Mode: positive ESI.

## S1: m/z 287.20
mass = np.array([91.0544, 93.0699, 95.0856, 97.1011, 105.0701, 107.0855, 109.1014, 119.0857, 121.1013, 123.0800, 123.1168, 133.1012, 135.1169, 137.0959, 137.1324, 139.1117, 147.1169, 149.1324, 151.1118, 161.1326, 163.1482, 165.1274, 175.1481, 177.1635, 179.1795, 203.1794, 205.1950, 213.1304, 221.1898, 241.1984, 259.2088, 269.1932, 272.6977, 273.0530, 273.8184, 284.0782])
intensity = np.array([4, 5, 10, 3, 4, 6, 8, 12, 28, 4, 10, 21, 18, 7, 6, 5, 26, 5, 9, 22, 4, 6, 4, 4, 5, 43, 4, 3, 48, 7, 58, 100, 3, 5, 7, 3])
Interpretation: By mass alone: 165.1274 C11H17O+, 161.1326 C12H17+, 151.1118 C10H15O+, 149.1324 C11H17+, 147.1169 C11H15+, 139.1117 C9H15O+, 137.1324 C10H17+, 137.0959 C9H13O+, 135.1169 C10H15+, 133.1012 C10H13+, 123.1168 C9H15+, 121.1013 C9H13+, 119.0857 C9H11+, 109.1014 C8H13+, 107.0855 C8H11+, 95.0856 C7H11+. RT = 1091 s

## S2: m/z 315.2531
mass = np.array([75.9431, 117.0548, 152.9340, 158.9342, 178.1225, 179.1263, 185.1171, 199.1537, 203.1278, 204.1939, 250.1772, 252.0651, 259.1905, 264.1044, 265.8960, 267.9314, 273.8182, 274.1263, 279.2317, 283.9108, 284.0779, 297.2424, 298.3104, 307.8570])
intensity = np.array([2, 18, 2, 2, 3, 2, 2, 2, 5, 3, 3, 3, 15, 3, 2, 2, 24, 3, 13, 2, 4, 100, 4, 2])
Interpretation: By mass alone: 117.0548 C5H9O3+. RT = 1367 s

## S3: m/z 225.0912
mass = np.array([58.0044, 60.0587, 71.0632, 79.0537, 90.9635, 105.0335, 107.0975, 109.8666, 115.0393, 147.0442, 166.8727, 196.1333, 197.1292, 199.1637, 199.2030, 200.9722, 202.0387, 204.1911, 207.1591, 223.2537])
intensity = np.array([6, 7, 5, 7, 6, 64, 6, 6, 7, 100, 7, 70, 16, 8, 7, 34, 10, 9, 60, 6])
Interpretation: By mass alone: 79.0537 C6H7+. RT = 1429 s

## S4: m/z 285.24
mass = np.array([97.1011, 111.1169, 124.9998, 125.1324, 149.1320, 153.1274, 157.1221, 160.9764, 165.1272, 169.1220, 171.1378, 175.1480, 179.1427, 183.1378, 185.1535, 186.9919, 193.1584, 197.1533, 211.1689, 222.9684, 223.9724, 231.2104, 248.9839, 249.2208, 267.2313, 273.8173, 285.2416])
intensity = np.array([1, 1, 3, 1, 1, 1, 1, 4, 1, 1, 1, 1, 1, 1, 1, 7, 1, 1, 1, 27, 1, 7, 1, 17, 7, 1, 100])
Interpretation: Unassigned. RT = 1498 s

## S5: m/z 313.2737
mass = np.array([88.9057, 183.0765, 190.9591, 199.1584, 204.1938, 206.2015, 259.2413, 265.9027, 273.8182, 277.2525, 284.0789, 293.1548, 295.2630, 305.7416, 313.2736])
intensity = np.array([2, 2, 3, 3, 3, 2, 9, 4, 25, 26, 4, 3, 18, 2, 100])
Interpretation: Not annotated. RT = 1704 s

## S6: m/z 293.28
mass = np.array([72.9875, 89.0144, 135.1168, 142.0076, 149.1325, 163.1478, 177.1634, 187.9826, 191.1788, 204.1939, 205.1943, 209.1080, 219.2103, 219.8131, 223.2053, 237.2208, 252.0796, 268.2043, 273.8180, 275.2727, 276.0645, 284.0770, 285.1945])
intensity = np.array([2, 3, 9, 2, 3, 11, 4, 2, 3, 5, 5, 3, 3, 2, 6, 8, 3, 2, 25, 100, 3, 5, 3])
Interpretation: No annotation. RT = 1818 s

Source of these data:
Source given for the study: Bacteria
MS platform: LTQ Orbitrap
Preparation in this study: Strains fermented 1 week in ISP-2 with sea salt and HP-20 resin at 25 C; cells and resin extracted twice with ethyl acetate; LTQ Orbitrap, positive mode, processed in MZmine.
Medium: ISP-2 broth with sea salt
Method: LTQ Orbitrap positive mode
Strain: isolate KP136
Material: fermentation extract (cells and resin, ethyl acetate)
Project: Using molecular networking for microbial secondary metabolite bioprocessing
Tags: Actinomycetes, Bacillus
Repository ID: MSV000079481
